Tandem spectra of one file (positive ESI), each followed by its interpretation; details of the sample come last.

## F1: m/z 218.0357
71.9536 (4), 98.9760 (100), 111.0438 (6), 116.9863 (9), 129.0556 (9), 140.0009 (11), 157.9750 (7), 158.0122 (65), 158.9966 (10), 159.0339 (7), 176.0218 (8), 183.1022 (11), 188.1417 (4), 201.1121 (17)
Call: Reads as calcium adduct ion (CaC6H12NO5+). It comes off at 911 s.

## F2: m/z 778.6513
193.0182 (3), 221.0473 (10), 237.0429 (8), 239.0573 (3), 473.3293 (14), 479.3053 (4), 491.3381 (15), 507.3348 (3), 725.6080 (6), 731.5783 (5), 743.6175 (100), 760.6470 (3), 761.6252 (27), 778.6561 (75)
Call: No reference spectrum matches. No formula scored well. Neutral losses: NH3 to 761.6252, H2O + NH3 to 743.6175. It comes off at 837 s.

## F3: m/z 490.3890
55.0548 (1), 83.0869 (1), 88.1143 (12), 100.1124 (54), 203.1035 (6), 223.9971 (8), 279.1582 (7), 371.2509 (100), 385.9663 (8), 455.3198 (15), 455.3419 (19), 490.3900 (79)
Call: Tentative composition C30H52NO4+. It comes off at 700 s.

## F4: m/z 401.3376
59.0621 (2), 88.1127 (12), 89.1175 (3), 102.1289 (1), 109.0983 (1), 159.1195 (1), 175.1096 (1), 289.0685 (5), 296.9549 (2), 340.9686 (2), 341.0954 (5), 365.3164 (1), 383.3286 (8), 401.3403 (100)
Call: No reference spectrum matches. No formula scored well. Neutral losses: H2O to 383.3286. Low-mass fragments fit 102.1289 C6H16N+, 88.1127 C5H14N+. It comes off at 782 s.

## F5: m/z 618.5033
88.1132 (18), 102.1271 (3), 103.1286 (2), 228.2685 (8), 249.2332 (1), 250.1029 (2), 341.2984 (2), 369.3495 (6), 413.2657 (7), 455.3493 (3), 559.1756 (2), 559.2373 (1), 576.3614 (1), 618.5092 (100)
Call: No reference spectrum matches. No formula scored well. Low-mass fragments fit 102.1271 C6H16N+, 88.1132 C5H14N+. It comes off at 739 s.

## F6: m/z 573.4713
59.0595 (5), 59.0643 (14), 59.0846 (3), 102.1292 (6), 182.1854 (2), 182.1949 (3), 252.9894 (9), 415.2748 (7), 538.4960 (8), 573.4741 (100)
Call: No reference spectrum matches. No formula scored well. Low-mass fragments fit 59.0846 C4H11+, 59.0595 C2H7N2+. It comes off at 666 s.

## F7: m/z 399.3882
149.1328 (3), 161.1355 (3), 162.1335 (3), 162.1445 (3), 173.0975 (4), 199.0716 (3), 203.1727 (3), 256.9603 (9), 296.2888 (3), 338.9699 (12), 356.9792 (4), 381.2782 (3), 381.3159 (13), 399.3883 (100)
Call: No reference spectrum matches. No formula scored well. Low-mass fragments fit 149.1328 C11H17+. It comes off at 677 s.

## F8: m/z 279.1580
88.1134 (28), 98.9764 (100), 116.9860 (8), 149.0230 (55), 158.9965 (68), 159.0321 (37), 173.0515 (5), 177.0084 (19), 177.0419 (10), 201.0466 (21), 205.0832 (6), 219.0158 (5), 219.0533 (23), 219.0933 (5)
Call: Reads as calcium adduct ion (CaC10H27N2O4+). It comes off at 674 s.

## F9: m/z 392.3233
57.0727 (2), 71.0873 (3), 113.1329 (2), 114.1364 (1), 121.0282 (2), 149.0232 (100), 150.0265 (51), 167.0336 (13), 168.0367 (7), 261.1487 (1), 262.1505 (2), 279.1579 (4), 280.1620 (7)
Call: Tentative composition C25H43O3+. What was isolated is the M+1 isotope of that ion. It comes off at 1030 s.

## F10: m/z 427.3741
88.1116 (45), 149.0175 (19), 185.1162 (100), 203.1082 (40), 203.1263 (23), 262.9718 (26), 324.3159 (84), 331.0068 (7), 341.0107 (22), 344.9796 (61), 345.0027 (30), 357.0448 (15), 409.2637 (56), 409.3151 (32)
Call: Tentative composition C26H51O4+. This scan alone may not settle the call. It comes off at 697 s.

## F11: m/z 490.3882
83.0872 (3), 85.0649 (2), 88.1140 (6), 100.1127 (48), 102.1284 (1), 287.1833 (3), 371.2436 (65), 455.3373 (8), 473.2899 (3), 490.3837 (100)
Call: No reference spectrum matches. Tentative formulas, best first: C30H52NO4+ (44% of fragment height). Low-mass fragments fit 100.1127 C6H14N+. It comes off at 829 s.

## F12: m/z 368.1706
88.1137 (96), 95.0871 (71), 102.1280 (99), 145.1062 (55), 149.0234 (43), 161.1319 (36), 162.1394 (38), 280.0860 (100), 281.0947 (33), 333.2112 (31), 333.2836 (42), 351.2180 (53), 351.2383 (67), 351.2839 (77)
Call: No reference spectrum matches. No formula scored well. Low-mass fragments fit 102.1280 C6H16N+. It comes off at 663 s.

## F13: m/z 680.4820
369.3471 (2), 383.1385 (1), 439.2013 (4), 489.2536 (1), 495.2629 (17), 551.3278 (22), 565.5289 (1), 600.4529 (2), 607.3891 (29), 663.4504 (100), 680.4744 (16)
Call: [M+NH4]+ of C42H63O4P; probably Tris(2,4-di-tert-butylphenyl)phosphate, CC(C)(C)c1ccc(OP(=O)(Oc2ccc(C(C)(C)C)cc2C(C)(C)C)Oc2ccc(C(C)(C)C)cc2C(C)(C)C)c(C(C)(C)C)c1 or a near isomer. Class: Organic phosphoric acids and derivatives. It comes off at 754 s.
Candidates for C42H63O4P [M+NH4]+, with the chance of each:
  Tris(2,4-di-tert-butylphenyl)phosphate, CC(C)(C)c1ccc(OP(=O)(Oc2ccc(C(C)(C)C)cc2C(C)(C)C)Oc2ccc(C(C)(C)C)cc2C(C)(C)C)c(C(C)(C)C)c1: 36%
  tris(3,5-ditert-butylphenyl) phosphate, CC(C)(C)c1cc(OP(=O)(Oc2cc(C(C)(C)C)cc(C(C)(C)C)c2)Oc2cc(C(C)(C)C)cc(C(C)(C)C)c2)cc(C(C)(C)C)c1: 4%
  none of these: 60%
Annotated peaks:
  495.2629 C30H40O4P+
  551.3278 C34H48O4P+
  607.3891 C38H56O4P+
  663.4504 C42H64O4P+
  680.4744 C42H67NO4P+ (precursor)

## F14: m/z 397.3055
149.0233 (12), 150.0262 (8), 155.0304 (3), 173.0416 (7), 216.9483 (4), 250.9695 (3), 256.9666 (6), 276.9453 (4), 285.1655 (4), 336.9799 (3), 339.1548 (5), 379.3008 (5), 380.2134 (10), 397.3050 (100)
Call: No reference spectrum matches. No formula scored well. It comes off at 1054 s.

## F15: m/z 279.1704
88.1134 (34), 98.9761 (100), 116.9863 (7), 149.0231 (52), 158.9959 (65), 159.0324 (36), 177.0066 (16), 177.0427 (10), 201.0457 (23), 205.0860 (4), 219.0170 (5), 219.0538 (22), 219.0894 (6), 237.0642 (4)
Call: Tentative composition C15H23N2O3+. This spectrum alone may not be enough to confirm it. Some main peaks are unassigned, so the spectrum may be mixed. It comes off at 890 s.

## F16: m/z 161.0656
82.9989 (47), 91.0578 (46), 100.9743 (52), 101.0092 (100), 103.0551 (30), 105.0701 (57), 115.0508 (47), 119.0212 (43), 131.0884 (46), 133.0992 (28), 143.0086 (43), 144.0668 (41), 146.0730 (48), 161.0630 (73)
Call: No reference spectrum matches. No formula scored well. It comes off at 1106 s.

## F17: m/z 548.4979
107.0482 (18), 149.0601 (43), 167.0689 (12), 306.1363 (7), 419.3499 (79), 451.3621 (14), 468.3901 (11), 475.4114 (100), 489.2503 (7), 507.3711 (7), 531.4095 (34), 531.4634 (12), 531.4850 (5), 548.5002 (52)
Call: [M+NH4]+ of C35H62O3; probably Irganox 1076, CCCCCCCCCCCCCCCCCCOC(=O)CCc1cc(C(C)(C)C)c(O)c(C(C)(C)C)c1 or a near isomer. Class: Fatty Acyls. It comes off at 679 s.
Candidates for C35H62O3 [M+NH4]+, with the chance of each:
  Irganox 1076, CCCCCCCCCCCCCCCCCCOC(=O)CCc1cc(C(C)(C)C)c(O)c(C(C)(C)C)c1: 37%
  octadecyl 3-(2,3-ditert-butyl-4-hydroxyphenyl)propanoate, CCCCCCCCCCCCCCCCCCOC(=O)CCc1ccc(O)c(C(C)(C)C)c1C(C)(C)C: 3%
  none of these: 60%
Annotated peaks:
  107.0482 C7H7O+
  149.0601 C9H9O2+
  419.3499 C27H47O3+
  475.4114 C31H55O3+
  548.5002 C35H66NO3+ (precursor)

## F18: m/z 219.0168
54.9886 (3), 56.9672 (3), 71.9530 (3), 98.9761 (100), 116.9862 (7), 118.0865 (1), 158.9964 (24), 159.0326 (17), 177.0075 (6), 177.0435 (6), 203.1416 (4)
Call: Reads as metal adduct ion. It comes off at 1066 s.

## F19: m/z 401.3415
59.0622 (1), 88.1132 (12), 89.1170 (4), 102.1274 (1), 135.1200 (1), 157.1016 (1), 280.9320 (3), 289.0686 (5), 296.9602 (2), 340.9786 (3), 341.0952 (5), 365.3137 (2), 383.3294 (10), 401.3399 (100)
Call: Tentative composition C27H45O2+. This scan alone may not settle the call. It comes off at 809 s.

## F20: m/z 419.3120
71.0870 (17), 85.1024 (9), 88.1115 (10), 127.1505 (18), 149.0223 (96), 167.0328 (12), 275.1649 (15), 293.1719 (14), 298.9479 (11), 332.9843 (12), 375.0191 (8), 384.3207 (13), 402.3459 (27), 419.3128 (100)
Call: Tentatively Diisononyl phthalate, CC(C)CCCCCCOC(=O)c1ccccc1C(=O)OCCCCCCC(C)C or a related isomer (C26H42O4, [M+H]+). This scan alone may not settle the call. It comes off at 721 s.
Candidates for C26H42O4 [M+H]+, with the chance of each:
  Diisononyl phthalate, CC(C)CCCCCCOC(=O)c1ccccc1C(=O)OCCCCCCC(C)C: 61%
  Bis(3,5,5-trimethylhexyl) phthalate, CC(CCOC(=O)c1ccccc1C(=O)OCCC(C)CC(C)(C)C)CC(C)(C)C: 5%
  none of these: 34%
Annotated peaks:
  85.1024 C6H13+
  149.0223 C8H5O3+
  167.0328 C8H7O4+
  275.1649 C17H23O3+
  419.3128 C26H43O4+ (precursor)

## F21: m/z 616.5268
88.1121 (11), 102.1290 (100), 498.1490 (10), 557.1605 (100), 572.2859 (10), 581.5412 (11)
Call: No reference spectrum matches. No formula scored well. Low-mass fragments fit 102.1290 C6H16N+, 88.1121 C5H14N+. It comes off at 1063 s.

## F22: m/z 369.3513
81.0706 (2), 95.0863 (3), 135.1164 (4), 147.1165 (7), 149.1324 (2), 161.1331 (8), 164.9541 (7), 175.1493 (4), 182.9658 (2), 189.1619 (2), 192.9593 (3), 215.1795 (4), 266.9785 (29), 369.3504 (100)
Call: Tentative composition C27H45+. This spectrum alone may not be enough to confirm it. It comes off at 842 s.

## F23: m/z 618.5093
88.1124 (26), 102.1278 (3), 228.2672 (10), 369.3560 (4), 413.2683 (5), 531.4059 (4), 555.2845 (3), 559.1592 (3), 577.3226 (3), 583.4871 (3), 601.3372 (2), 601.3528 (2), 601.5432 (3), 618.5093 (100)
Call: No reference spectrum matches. No formula scored well. Low-mass fragments fit 102.1278 C6H16N+, 88.1124 C5H14N+. It comes off at 702 s.

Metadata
Organism: Rattus norvegicus
Study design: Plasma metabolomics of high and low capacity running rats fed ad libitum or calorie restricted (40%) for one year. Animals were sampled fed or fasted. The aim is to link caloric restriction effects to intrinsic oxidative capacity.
Time: 52 weeks of diet
Method: reversed phase LC-QTOF
Material: plasma
Feeding state: Fast
Genotype: low capacity runner
Treatment: ad libitum feeding
Data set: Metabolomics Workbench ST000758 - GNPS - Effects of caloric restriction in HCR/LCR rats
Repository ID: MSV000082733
